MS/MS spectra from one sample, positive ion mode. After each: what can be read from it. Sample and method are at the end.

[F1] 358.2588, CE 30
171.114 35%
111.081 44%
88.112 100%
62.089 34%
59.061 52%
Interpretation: Tentative composition C19H36NO5+. Confidence 0.64. The spectrum may be mixed. Retention 11.6 min.
Fragment ions: 111.081 C7H11O+ | 88.112 C5H14N+

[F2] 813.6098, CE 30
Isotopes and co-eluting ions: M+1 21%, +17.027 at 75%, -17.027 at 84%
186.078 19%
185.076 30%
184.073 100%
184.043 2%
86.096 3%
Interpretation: Tentative composition C45H86N2O8P+. This ion alone may not settle the call. Confidence 0.65. Retention 12.0 min.
Fragment ions: 184.073 C5H15NO4P+

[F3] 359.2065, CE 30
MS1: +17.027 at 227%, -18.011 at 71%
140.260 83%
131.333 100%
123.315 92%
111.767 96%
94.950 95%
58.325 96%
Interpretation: Tentative composition C18H31O7+. This ion alone may not settle the call. Much of the strong signal is not assigned to this ion. Retention 11.9 min.

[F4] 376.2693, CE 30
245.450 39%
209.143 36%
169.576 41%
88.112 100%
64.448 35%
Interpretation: Tentative composition C19H38NO6+. This scan alone may not settle the call. Much of the strong signal is not assigned to this ion. The spectrum may be mixed. Retention 11.5 min.

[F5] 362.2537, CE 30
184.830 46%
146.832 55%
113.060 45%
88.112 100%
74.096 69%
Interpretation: Tentative composition C18H36NO6+. Confidence 0.88. The spectrum may be mixed. Retention 11.5 min.
Fragment ions: 113.060 C6H9O2+ | 88.112 C5H14N+ | 74.096 C4H12N+

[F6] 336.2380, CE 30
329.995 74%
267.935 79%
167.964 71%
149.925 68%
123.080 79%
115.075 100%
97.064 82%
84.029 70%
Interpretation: Tentative composition C16H34NO6+. This scan alone may not settle the call. The spectrum may be mixed. Retention 11.8 min.

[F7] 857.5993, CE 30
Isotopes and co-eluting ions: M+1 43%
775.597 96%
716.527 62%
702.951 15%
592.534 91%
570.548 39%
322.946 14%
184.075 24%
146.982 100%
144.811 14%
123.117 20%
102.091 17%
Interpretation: By mass alone: 123.117 C9H15+, 102.091 C5H12NO+. Retention 11.8 min.

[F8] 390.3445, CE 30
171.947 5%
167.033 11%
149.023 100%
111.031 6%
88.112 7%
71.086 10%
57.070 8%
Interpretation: By mass alone: 88.112 C5H14N+, 71.086 C5H11+, 57.070 C4H9+. Retention 11.9 min.

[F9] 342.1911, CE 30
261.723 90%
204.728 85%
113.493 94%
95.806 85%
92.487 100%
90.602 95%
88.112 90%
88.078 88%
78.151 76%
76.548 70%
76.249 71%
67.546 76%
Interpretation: Tentative composition C17H28NO6+. Much of the strong signal is not assigned to this ion. Retention 11.9 min.

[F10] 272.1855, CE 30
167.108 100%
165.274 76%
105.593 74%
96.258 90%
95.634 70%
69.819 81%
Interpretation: The ion is C14H26NO4+. This scan alone may not settle the call. Much of the strong signal is not assigned to this ion. The spectrum may be mixed. Retention 11.6 min.

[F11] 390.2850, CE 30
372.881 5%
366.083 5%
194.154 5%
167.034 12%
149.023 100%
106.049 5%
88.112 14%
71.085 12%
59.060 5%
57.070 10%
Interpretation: Tentative composition C20H40NO6+. This ion alone may not settle the call. Confidence 0.84. The spectrum may be mixed. Retention 11.7 min.
Fragment ions: 194.154 C12H20NO+ | 167.034 C8H7O4+ | 149.023 C8H5O3+ | 106.049 C3H8NO3+ | 88.112 C5H14N+ | 71.085 C5H11+ | 57.070 C4H9+

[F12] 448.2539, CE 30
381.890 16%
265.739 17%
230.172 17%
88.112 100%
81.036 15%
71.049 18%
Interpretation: By mass alone: 88.112 C5H14N+, 71.049 C4H7O+. The spectrum may be mixed. Retention 11.7 min.

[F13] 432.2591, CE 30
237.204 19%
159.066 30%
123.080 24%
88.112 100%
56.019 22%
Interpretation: By mass alone: 123.080 C8H11O+, 88.112 C5H14N+. The spectrum may be mixed. Retention 11.5 min.

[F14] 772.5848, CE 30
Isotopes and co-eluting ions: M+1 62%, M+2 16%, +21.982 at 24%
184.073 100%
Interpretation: Likely formula C43H82NO8P ([M+H]+, ion C43H83NO8P+). This scan alone may not settle the call. Confidence 0.81. Retention 11.6 min.
Fragment ions: 184.073 C5H15NO4P+

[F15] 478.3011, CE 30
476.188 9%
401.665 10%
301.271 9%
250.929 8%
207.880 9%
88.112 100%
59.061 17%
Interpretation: By mass alone: 88.112 C5H14N+, 59.061 C2H7N2+. The spectrum may be mixed. Retention 11.5 min.

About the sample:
Organism: Caenorhabditis elegans
Instrument: Thermo Orbitrap ID-X Tribrid
Run details: genotype: osm-8(dr170) mutant; material: whole worms (day 1 adults); method: positive mode lipidomics, C18; medium: NGM plates with OP50, 51 mM NaCl; time: day 1 adult; sample source: C.Elegans tissue
Dataset: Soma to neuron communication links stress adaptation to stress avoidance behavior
